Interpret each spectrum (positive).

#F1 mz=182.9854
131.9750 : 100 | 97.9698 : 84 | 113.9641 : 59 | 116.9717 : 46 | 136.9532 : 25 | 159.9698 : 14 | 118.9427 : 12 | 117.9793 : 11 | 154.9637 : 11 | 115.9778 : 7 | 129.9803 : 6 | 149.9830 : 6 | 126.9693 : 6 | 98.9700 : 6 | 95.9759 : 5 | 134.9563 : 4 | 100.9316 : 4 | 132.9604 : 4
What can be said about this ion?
Reads as inorganic or metal-containing ion. It comes off at 12.5 min.

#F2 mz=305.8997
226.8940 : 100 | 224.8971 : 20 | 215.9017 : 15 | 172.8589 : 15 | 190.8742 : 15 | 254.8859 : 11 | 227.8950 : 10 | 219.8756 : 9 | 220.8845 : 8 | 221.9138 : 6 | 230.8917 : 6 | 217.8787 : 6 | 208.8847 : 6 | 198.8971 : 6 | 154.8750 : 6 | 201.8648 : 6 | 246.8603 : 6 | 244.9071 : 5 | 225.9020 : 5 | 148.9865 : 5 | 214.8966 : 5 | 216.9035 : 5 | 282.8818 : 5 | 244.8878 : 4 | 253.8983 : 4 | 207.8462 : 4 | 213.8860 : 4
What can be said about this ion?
Reads as inorganic or metal-containing ion. It comes off at 12.5 min.

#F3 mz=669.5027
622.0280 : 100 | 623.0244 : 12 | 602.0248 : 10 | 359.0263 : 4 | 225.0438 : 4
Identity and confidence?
Reads as siloxane background ion. This scan alone may not settle the call. It comes off at 12.9 min.

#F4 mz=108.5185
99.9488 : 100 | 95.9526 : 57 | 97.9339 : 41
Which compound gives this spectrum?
Reads as inorganic or metal-containing ion. This scan alone may not settle the call. It comes off at 12.5 min.

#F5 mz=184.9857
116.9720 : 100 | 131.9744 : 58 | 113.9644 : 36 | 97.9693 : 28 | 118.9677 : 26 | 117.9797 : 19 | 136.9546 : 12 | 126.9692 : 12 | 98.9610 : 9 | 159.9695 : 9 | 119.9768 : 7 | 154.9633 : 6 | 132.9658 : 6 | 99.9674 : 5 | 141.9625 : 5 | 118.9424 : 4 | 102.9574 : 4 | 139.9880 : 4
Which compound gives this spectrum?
Reads as inorganic or metal-containing ion. It comes off at 12.5 min.

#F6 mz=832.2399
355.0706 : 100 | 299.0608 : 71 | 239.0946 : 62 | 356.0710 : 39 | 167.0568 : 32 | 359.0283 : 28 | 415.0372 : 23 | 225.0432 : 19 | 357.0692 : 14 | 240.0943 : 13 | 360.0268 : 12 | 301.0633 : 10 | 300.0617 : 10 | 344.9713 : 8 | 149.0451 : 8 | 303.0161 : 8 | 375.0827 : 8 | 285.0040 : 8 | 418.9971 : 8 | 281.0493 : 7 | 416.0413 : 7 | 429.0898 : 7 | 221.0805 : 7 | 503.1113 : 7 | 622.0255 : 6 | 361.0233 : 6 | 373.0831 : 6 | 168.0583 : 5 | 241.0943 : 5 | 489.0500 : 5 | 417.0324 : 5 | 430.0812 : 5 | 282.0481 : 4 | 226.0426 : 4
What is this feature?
Reads as siloxane background ion. It comes off at 12.9 min.

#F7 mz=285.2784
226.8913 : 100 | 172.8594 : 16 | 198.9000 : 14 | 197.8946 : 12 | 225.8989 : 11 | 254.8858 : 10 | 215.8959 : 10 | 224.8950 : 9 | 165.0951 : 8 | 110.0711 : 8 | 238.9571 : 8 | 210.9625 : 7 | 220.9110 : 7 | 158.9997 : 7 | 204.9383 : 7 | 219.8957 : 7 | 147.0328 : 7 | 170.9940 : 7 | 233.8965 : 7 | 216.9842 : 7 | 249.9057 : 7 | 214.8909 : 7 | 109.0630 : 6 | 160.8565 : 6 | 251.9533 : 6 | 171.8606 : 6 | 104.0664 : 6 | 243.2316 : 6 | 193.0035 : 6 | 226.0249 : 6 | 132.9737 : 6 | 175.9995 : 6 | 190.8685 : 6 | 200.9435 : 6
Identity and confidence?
Ion formula probably C18H37O2+. Some main peaks are unassigned, so the spectrum may be mixed. It comes off at 12.7 min.

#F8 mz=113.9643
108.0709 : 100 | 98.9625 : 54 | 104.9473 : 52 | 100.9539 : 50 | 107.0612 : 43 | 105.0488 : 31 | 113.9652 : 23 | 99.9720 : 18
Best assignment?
Reads as inorganic or metal-containing ion. This scan alone may not settle the call. It comes off at 12.5 min.

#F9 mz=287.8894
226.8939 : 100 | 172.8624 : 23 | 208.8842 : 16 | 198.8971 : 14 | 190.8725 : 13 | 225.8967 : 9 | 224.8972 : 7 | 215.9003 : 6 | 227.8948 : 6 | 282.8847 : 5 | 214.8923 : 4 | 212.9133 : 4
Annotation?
Reads as inorganic or metal-containing ion. It comes off at 12.5 min.

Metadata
Source: Atta texana
MS platform: maXis
Extract: dichloromethane-methanol (2:1)
Setting: fungus garden layer C
Material: fungus garden
Method: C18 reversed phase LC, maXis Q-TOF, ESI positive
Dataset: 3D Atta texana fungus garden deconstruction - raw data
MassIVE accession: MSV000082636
